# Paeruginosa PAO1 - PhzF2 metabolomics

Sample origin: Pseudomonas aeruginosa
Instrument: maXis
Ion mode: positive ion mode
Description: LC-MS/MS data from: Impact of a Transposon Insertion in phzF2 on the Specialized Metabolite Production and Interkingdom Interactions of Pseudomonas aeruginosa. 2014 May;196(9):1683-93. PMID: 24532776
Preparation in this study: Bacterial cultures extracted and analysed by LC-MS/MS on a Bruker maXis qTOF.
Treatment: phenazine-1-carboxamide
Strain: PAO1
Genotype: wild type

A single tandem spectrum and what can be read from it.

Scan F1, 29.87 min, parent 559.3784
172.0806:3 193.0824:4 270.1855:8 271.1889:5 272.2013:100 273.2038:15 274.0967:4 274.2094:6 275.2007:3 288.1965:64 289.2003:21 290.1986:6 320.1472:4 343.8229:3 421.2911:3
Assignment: Candidate ion formulas, none certain: C32H51N2O6+ 0.24.
